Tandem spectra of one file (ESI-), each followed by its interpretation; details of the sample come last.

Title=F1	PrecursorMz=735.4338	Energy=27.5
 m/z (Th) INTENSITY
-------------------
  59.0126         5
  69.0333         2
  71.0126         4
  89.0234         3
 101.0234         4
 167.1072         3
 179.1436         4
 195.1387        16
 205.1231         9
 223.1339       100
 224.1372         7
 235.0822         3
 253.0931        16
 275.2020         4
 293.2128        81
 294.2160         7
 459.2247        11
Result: Best ion formula, uncertain: C40H63O12-.
Peaks: 459.2247: C22H35O10-; 293.2128: C18H29O3-; 275.2020: C18H27O2-; 253.0931: C9H17O8-; 223.1339: C13H19O3-; 205.1231: C13H17O2-; 195.1387: C12H19O2-; 179.1436: C12H19O-

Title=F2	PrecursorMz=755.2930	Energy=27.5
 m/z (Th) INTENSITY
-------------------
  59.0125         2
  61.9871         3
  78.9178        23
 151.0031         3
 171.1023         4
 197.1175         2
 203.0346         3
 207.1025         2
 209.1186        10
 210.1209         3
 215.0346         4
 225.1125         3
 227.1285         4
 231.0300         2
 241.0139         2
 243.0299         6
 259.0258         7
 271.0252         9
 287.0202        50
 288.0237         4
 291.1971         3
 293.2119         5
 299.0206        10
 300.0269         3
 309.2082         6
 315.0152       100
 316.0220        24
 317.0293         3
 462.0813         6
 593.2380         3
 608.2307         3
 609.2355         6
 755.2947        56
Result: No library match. Ranked ion formulas (unconfirmed): C39H47O15- (score 0.23, explains 84%).

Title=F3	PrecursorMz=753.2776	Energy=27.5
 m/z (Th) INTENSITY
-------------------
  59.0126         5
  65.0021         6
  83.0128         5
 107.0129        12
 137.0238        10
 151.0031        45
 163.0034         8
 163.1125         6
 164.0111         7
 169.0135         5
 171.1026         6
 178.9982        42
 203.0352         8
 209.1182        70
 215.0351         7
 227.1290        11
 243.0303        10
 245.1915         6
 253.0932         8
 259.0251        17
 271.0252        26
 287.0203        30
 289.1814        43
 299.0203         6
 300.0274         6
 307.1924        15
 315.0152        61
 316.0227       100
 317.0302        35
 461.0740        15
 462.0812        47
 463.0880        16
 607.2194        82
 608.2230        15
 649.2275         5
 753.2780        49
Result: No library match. No formula scored well. Mass differences fit C6H10O4 to 607.2194. Small ions: 171.1026 C9H15O3-, 163.1125 C11H15O-.

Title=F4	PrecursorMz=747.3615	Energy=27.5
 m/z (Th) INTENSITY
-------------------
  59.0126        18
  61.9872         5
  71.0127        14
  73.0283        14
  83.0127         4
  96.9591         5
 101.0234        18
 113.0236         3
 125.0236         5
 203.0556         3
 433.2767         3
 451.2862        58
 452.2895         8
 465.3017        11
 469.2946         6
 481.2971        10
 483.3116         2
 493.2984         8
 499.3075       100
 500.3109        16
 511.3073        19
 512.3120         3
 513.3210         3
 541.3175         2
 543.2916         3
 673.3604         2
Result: Best ion formula, uncertain: C39H55O14-.
Peaks: 511.3073: C31H43O6-; 499.3075: C30H43O6-; 481.2971: C30H41O5-; 469.2946: C29H41O5-; 465.3017: C30H41O4-; 451.2862: C29H39O4-; 125.0236: C6H5O3-

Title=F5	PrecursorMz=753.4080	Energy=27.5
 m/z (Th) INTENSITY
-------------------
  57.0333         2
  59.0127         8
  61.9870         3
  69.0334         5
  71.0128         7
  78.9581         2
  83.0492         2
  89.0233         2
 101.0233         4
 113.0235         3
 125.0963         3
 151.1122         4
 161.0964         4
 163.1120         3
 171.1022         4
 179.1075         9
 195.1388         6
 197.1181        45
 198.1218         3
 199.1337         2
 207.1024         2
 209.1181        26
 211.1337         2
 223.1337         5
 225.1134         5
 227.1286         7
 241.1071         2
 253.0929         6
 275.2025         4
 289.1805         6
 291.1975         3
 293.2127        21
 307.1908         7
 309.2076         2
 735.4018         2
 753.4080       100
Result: Best ion formula, uncertain: C39H61O14-.
Peaks: 753.4080: C39H61O14- (precursor); 309.2076: C18H29O4-; 307.1908: C18H27O4-; 293.2127: C18H29O3-; 291.1975: C18H27O3-; 289.1805: C18H25O3-; 275.2025: C18H27O2-; 253.0929: C9H17O8-; 227.1286: C12H19O4-; 225.1134: C12H17O4-; 223.1337: C13H19O3-; 211.1337: C12H19O3-; 209.1181: C12H17O3-; 207.1024: C12H15O3-; 197.1181: C11H17O3-; 195.1388: C12H19O2-; 179.1075: C11H15O2-; 171.1022: C9H15O3-; 163.1120: C11H15O-; 161.0964: C11H13O-; 151.1122: C10H15O-; 125.0963: C8H13O-

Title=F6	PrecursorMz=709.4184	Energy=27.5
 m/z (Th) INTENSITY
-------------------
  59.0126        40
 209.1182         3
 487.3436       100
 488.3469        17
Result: Tentatively Rosamultin, CC1CCC2(C(=O)OC3OC(CO)C(O)C(O)C3O)CCC3(C)C(=CCC4C5(C)CC(O)C(O)C(C)(C)C5CCC43C)C2C1(C)O or a related isomer (C36H58O10, [M+CH3COO]-). Likely class: Prenol lipids.
Possible structures for C36H58O10 [M+CH3COO]- (probability): Pedunculoside, CC1CCC2(C(=O)OC3OC(CO)C(O)C(O)C3O)CCC3(C)C(=CCC4C5(C)CCC(O)C(C)(CO)C5CCC43C)C2C1(C)O, p=0.19; Arjunglucoside II, CC1(C)CCC2(C(=O)OC3OC(CO)C(O)C(O)C3O)CCC3(C)C(=CCC4C5(C)CC(O)C(O)C(C)(CO)C5CCC43C)C2C1, p=0.17; Rosamultin, CC1CCC2(C(=O)OC3OC(CO)C(O)C(O)C3O)CCC3(C)C(=CCC4C5(C)CC(O)C(O)C(C)(C)C5CCC43C)C2C1(C)O, p=0.09; CC1(C)CCC2(C(=O)OC3OC(CO)C(O)C(O)C3O)CCC3(C)C(=CCC4C5(C)CC(O)C(O)C(C)(C)C5CCC43C)C2C1O, p=0.06; CC1(C)CCC2(C(=O)OC3OC(CO)C(O)C(O)C3O)CCC3(C)C(=CCC4C5(C)CCC(O)C(C)(CO)C5CCC43C)C2C1O, p=0.03; something else, p=0.46
Peaks: 487.3436: C30H47O5-

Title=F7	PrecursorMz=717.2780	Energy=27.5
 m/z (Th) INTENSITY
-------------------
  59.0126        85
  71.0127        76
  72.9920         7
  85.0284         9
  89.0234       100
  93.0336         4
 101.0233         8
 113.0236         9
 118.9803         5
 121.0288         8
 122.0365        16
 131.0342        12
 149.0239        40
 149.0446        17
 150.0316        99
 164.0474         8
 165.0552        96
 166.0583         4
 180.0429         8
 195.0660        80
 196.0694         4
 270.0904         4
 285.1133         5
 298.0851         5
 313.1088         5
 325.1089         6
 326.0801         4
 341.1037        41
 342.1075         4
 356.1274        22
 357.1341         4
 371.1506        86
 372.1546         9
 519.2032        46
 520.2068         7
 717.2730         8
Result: C36H45O15-; most likely C36H46O15 as [M-H]-. No structure assigned.
Peaks: 717.2730: C36H45O15- (precursor); 519.2032: C30H31O8-; 371.1506: C21H23O6-; 357.1341: C20H21O6-; 356.1274: C20H20O6-•; 341.1037: C19H17O6-; 325.1089: C19H17O5-; 313.1088: C18H17O5-; 285.1133: C17H17O4-; 195.0660: C10H11O4-; 165.0552: C9H9O3-; 150.0316: C8H6O3-•; 149.0239: C8H5O3-; 131.0342: C5H7O4-; 122.0365: C7H6O2-•; 121.0288: C7H5O2-; 113.0236: C5H5O3-

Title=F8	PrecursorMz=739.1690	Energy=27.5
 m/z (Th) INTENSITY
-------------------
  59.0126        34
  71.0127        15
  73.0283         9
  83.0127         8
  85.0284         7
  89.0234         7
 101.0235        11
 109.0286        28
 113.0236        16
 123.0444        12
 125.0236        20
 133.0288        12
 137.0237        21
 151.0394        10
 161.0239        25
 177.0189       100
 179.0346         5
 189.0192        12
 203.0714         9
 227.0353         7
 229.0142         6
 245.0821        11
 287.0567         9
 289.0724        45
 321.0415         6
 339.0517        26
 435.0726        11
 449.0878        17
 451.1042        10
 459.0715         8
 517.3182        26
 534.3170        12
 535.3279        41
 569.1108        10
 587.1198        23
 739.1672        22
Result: [M-H]- of C39H32O15, probably cinchonain IIa, O=C1CC(c2ccc(O)c(O)c2)c2c(cc(O)c3c2OC(c2ccc(O)c(O)c2)C(O)C3c2c(O)cc(O)c3c2OC(c2ccc(O)c(O)c2)C(O)C3)O1.
Possible structures for C39H32O15 [M-H]- (probability): cinchonain IIa, O=C1CC(c2ccc(O)c(O)c2)c2c(cc(O)c3c2OC(c2ccc(O)c(O)c2)C(O)C3c2c(O)cc(O)c3c2OC(c2ccc(O)c(O)c2)C(O)C3)O1, p=0.70; something else, p=0.30
Peaks: 739.1672: C39H31O15- (precursor); 587.1198: C31H23O12-; 569.1108: C31H21O11-; 459.0715: C25H15O9-; 451.1042: C24H19O9-; 449.0878: C24H17O9-; 435.0726: C23H15O9-; 339.0517: C18H11O7-; 289.0724: C15H13O6-; 287.0567: C15H11O6-; 245.0821: C14H13O4-; 227.0353: C13H7O4-; 203.0714: C12H11O3-; 179.0346: C9H7O4-; 177.0189: C9H5O4-; 161.0239: C9H5O3-; 151.0394: C8H7O3-; 137.0237: C7H5O3-; 133.0288: C8H5O2-; 125.0236: C6H5O3-; 123.0444: C7H7O2-; 113.0236: C5H5O3-; 109.0286: C6H5O2-

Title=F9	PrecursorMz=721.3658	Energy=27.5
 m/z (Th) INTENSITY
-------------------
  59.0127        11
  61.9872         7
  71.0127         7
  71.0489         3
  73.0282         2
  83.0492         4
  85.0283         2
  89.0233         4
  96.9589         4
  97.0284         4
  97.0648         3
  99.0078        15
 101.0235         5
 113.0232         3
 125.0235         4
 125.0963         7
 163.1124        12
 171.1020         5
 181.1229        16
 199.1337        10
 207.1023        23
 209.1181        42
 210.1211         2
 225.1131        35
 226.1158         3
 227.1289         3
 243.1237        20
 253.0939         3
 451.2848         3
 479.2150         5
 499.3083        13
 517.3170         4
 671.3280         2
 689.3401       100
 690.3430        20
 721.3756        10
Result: C34H57O16-; most likely C34H58O16 as [M-H]-. No structure assigned.
Peaks: 689.3401: C33H53O15- (CH4O lost); 479.2150: C21H35O12-; 243.1237: C12H19O5-; 225.1131: C12H17O4-; 209.1181: C12H17O3-; 207.1023: C12H15O3-; 199.1337: C11H19O3-; 181.1229: C11H17O2-; 171.1020: C9H15O3-; 163.1124: C11H15O-; 125.0963: C8H13O-; 101.0235: C4H5O3-

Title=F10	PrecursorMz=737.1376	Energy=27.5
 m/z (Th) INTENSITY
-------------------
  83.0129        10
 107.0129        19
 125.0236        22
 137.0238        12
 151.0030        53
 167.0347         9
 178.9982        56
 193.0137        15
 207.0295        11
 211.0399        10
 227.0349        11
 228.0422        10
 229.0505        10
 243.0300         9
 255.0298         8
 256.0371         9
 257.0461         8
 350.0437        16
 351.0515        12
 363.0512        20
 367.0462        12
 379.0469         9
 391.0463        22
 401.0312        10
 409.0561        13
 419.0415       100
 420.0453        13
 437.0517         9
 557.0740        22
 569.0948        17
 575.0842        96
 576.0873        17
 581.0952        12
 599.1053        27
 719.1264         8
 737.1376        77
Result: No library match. No formula scored well. Mass differences fit C6H10O5 to 575.0842, C6H12O6 to 557.0740.

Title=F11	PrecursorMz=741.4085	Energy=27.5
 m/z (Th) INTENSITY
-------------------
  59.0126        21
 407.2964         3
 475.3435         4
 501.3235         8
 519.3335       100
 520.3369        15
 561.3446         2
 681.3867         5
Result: Tentatively CC1CCC2(C(=O)OC3OC(CO)C(O)C(O)C3O)CCC3(C)C(=CCC4C5(C)CC(O)C(O)C(CO)(CO)C5CCC43C)C2C1(C)O or a related isomer (C36H58O12, [M+CH3COO]-).
Possible structures for C36H58O12 [M+CH3COO]- (probability): CC1(C)CCC2(C(=O)OC3OC(CO)C(O)C(O)C3O)CCC3(C)C(=CCC4C5(C)CC(O)C(O)C(CO)(CO)C5CCC43C)C2C1O, p=0.04; CC1CCC2(C(=O)OC3OC(CO)C(O)C(O)C3O)CCC3(C)C(=CCC4C5(C)CC(O)C(O)C(CO)(CO)C5CCC43C)C2C1(C)O, p=0.04; CC1(O)C(CO)CCC2(C(=O)OC3OC(CO)C(O)C(O)C3O)CCC3(C)C(=CCC4C5(C)CC(O)C(O)C(C)(CO)C5CCC43C)C21, p=0.03; something else, p=0.89
Peaks: 681.3867: C36H57O12- (C2H4O2 lost); 519.3335: C30H47O7-; 501.3235: C30H45O6-; 475.3435: C29H47O5-

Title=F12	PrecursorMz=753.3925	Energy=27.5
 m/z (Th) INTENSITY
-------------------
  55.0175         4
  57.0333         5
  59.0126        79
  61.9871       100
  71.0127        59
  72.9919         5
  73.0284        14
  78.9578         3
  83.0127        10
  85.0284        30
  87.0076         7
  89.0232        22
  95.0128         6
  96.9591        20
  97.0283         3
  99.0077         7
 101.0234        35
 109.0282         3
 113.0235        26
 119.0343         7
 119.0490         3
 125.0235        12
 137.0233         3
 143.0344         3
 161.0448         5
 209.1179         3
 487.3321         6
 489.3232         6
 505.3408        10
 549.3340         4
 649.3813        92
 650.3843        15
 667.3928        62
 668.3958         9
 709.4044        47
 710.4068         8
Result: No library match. No formula scored well. Mass differences fit CO2 to 709.4044, C3H2O3 to 667.3928.

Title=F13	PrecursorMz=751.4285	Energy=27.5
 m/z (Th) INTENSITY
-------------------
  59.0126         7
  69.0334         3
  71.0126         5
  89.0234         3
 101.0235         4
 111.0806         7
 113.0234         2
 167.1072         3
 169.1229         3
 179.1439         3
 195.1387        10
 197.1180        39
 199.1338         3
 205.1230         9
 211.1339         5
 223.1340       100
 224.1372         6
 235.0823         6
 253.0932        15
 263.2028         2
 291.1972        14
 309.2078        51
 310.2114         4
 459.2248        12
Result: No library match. Ranked ion formulas (unconfirmed): C41H59N4O9- (score 0.08, explains 95%).

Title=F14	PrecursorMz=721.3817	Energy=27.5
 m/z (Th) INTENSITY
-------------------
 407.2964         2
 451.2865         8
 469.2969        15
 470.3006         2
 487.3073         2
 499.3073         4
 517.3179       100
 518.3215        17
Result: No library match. Ranked ion formulas (unconfirmed): C39H53N4O9- (score 0.10, explains 100%).

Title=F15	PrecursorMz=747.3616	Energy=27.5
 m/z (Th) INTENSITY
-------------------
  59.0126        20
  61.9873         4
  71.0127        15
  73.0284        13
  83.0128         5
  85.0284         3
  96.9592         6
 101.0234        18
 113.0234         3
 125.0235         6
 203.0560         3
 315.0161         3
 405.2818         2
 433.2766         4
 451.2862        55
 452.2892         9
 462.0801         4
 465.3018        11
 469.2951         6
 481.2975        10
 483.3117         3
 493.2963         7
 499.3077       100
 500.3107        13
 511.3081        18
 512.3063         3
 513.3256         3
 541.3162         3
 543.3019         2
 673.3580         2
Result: Best ion formula, uncertain: C39H55O14-.
Peaks: 511.3081: C31H43O6-; 499.3077: C30H43O6-; 493.2963: C31H41O5-; 481.2975: C30H41O5-; 469.2951: C29H41O5-; 465.3018: C30H41O4-; 451.2862: C29H39O4-

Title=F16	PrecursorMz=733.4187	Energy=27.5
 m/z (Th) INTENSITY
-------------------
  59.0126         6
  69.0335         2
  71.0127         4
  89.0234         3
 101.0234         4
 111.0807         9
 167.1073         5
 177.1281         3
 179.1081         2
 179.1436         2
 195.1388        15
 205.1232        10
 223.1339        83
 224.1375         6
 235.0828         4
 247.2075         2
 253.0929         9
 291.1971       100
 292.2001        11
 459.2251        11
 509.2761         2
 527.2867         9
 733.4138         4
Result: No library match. Ranked ion formulas (unconfirmed): C41H57N4O8- (score 0.10, explains 100%).
